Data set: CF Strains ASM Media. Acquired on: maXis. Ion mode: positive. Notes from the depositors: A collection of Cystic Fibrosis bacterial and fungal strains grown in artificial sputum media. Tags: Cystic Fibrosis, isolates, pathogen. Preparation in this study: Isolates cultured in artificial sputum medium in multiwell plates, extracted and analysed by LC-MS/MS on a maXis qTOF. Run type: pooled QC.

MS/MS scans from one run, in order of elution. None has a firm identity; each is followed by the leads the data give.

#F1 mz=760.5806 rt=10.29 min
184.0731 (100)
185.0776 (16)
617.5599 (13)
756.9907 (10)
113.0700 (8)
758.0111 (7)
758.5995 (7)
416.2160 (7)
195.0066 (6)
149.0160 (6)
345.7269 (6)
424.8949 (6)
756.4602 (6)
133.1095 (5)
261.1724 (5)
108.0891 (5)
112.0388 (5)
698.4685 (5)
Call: Probably PC 34:1, C42H82NO8P, as [M+H]+.
Annotated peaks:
  m/z 112.0388 C5H6NO2+
  m/z 184.0731 C5H15NO4P+

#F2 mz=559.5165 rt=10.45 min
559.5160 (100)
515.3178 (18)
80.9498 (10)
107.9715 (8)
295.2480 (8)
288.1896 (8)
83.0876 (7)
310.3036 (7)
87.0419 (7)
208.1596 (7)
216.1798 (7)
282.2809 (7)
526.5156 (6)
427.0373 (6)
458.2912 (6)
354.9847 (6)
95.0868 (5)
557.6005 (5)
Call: Ion formula probably C34H68N2NaO2+. Another ion of the same compound would help confirm this.

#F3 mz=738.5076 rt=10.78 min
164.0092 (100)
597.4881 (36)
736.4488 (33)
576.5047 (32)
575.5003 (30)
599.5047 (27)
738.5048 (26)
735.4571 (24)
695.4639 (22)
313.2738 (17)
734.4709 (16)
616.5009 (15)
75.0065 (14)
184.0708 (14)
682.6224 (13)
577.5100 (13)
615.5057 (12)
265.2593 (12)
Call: Ion formula probably C39H74NNaO8P+. Another ion of the same compound would help confirm this.
Annotated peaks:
  m/z 75.0065 C2H3O3+
  m/z 164.0092 C2H8NNaO4P+
  m/z 313.2738 C19H37O3+
  m/z 695.4639 C37H69NaO8P+
  m/z 738.5048 C39H74NNaO8P+ precursor

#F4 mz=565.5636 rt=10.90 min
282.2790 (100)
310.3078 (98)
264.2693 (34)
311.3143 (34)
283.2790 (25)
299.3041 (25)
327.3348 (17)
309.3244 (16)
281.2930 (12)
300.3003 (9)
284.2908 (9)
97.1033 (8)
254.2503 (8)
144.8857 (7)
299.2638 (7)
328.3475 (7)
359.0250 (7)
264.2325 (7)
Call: Tentatively N-[2-(hexadecanoylamino)ethyl]octadecanamide, CCCCCCCCCCCCCCCCCC(=O)NCCNC(=O)CCCCCCCCCCCCCCC or a related isomer (C36H72N2O2, [M+H]+). A better scan would help confirm this.
Possible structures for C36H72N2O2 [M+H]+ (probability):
  68% N-[2-(hexadecanoylamino)ethyl]octadecanamide, CCCCCCCCCCCCCCCCCC(=O)NCCNC(=O)CCCCCCCCCCCCCCC
  32% not listed
Annotated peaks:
  m/z 264.2325 C17H30NO+
  m/z 264.2693 C18H34N+
  m/z 281.2930 C18H37N2+
  m/z 282.2790 C18H36NO+
  m/z 299.3041 C18H39N2O+
  m/z 309.3244 C20H41N2+
  m/z 327.3348 C20H43N2O+

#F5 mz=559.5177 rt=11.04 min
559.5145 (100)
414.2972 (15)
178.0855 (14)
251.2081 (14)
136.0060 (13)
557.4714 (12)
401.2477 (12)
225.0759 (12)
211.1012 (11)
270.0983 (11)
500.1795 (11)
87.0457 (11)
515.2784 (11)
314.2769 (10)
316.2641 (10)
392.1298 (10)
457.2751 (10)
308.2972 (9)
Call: Ion formula probably C34H68N2NaO2+. Another ion of the same compound would help confirm this.

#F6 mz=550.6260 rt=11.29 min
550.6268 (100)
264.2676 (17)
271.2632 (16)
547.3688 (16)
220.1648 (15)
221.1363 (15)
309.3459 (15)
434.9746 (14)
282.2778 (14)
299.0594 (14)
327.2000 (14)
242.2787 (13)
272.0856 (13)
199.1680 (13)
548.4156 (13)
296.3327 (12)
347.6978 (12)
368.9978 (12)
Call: Ion formula probably C38H80N+. A better scan would help confirm this. Some main peaks are unassigned, so the spectrum may be mixed.

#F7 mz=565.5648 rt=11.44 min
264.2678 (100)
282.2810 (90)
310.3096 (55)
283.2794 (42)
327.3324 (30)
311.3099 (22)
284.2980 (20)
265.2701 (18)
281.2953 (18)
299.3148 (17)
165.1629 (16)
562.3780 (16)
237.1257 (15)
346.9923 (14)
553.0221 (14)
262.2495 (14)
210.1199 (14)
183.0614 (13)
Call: Ion formula probably C36H73N2O2+. A better scan would help confirm this. Some main peaks are unassigned, so the spectrum may be mixed.

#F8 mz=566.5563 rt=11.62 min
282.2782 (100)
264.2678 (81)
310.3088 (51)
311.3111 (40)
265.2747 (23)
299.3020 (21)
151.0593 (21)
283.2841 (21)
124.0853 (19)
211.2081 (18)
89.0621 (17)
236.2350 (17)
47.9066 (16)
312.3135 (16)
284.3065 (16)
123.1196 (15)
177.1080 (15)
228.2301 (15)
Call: The ion is C36H72NO3+. A better scan would help confirm this. Some main peaks are unassigned, so the spectrum may be mixed.

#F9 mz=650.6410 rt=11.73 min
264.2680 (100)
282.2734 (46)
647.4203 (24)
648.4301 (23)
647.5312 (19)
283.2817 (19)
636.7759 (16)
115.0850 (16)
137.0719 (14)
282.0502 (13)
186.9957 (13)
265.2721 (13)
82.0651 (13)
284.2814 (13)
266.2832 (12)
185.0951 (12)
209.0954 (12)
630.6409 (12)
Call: Tentatively the lipid Cer 42:1;O2 (C42H83NO3, [M+H]+). Some main peaks are unassigned, so the spectrum may be mixed.

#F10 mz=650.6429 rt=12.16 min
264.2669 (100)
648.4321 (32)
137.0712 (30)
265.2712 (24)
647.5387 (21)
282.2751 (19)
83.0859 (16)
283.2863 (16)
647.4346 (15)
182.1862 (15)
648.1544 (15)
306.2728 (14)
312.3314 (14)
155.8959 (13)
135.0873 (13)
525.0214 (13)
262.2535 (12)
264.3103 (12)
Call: Probably Cer 42:1;O2, C42H83NO3, as [M+H]+. Some main peaks are unassigned, so the spectrum may be mixed.

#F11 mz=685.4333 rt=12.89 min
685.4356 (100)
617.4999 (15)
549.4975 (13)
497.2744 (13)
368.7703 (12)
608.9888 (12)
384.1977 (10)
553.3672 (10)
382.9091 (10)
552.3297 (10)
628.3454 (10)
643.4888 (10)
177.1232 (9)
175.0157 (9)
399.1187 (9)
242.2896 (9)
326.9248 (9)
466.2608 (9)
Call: The ion is C42H63NaO4P+. Another ion of the same compound would help confirm this.

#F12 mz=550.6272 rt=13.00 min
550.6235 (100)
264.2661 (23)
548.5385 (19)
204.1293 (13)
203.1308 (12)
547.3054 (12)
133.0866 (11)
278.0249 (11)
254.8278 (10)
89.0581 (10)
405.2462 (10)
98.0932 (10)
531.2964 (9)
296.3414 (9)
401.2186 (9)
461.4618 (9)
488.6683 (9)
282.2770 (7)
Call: Ion formula probably C38H80N+.

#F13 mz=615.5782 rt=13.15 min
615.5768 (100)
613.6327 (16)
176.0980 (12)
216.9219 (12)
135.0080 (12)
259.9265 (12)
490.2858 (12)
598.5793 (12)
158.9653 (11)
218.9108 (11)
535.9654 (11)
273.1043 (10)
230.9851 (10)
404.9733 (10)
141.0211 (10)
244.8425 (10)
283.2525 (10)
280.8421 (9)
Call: Ion formula probably C38H76N2NaO2+. Another ion of the same compound would help confirm this.

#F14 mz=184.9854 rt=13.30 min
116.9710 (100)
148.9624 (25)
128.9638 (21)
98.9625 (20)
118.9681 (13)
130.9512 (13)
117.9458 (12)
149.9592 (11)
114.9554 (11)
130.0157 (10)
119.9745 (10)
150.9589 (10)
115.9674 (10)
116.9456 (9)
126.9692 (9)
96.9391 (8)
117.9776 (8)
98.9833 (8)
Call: Reads as inorganic or metal-containing ion.
